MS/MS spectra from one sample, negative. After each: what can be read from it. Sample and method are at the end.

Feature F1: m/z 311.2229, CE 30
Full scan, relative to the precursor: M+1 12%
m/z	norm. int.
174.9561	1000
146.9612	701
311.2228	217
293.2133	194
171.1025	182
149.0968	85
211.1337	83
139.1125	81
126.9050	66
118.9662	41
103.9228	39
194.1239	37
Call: Best ion formula, uncertain: C18H31O4-. Much of the strong signal is not assigned to this ion. Retention 322 s.

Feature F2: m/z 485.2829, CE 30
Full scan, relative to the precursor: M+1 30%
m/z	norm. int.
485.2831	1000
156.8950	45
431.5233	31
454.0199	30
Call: Best ion formula, uncertain: C29H42O4P-. Retention 322 s.

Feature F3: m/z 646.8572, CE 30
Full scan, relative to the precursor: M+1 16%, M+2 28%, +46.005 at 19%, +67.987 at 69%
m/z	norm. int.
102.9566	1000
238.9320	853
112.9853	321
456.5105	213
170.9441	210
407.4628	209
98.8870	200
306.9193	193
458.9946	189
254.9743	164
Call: Likely inorganic or metal-containing ion. (p = 0.80). Retention 322 s.

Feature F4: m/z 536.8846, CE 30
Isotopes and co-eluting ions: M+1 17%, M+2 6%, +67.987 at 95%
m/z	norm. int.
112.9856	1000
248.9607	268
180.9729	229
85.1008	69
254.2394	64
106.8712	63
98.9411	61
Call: Likely inorganic or metal-containing ion. (p = 0.80). Retention 322 s.

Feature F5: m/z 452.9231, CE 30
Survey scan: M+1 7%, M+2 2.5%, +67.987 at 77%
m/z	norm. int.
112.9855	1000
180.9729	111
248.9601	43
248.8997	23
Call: Likely inorganic or metal-containing ion. (p = 0.80). Retention 323 s.

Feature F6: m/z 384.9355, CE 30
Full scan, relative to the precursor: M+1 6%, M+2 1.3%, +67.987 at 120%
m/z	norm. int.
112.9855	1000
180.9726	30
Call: Probably not a sample metabolite as such: salt cluster ion, C6O6F9Na2-. (p = 0.96). Retention 323 s.

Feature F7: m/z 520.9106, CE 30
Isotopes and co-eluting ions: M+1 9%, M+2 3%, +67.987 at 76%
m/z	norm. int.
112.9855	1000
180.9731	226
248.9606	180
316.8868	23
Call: Likely inorganic or metal-containing ion. (p = 0.80). Retention 323 s.

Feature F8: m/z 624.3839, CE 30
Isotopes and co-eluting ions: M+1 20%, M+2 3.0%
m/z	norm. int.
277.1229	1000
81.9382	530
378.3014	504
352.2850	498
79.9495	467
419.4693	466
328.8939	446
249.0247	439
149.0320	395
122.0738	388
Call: Best ion formula, uncertain: C34H55O10-. The selected precursor is its M+1 isotope peak. Retention 324 s.

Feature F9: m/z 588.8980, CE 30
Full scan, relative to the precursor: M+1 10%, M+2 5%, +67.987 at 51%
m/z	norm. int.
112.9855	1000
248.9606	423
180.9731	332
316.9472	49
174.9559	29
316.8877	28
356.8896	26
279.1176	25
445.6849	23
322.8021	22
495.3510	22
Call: Likely inorganic or metal-containing ion. (p = 0.80). Retention 324 s.

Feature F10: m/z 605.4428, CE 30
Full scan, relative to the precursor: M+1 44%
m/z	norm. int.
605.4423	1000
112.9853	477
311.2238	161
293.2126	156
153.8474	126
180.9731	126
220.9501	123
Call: Best ion formula, uncertain: C36H61O7-. A better scan would help confirm this. Retention 324 s.

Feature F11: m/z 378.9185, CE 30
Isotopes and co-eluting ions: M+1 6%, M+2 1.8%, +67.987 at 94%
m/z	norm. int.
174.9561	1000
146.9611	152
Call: Likely inorganic or metal-containing ion. (p = 0.65). Retention 325 s.

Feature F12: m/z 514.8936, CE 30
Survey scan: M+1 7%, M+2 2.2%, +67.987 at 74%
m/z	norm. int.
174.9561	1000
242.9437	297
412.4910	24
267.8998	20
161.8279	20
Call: Likely inorganic or metal-containing ion. (p = 0.65). Retention 325 s.

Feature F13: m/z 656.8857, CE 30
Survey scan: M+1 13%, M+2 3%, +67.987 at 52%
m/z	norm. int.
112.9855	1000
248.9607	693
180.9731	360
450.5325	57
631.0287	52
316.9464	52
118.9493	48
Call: Likely inorganic or metal-containing ion. (p = 0.80). Retention 325 s.

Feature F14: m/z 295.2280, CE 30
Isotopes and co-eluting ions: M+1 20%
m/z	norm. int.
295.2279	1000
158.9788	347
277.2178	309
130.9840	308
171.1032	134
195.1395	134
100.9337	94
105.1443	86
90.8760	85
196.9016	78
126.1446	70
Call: The ion is C18H31O3-. Possibly formed in the source. Retention 325 s.

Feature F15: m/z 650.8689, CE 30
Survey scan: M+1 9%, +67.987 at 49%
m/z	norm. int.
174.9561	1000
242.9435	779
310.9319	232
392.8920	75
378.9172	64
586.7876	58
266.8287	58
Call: Likely inorganic or metal-containing ion. A better scan would help confirm this. (p = 0.78). Retention 326 s.

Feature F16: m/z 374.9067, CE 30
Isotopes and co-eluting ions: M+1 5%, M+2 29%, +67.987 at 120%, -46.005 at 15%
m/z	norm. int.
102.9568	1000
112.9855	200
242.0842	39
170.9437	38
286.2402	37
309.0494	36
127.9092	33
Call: Probably not a sample metabolite as such: salt cluster ion, C5H5O10ClNa5-. (p = 0.97). Retention 326 s.

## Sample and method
Organism or sample type: Helicoverpa armigera
MS platform: Thermo Fusion Tribrid Orbitrap
Preparation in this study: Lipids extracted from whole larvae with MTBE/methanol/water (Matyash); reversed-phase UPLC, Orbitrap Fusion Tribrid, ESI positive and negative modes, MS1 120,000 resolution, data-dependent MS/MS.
This injection: material: whole larvae; treatment: artificial diet with rCanPI-7 protease inhibitor; method: negative mode; time: mid response (12-24 h); medium: artificial diet
Data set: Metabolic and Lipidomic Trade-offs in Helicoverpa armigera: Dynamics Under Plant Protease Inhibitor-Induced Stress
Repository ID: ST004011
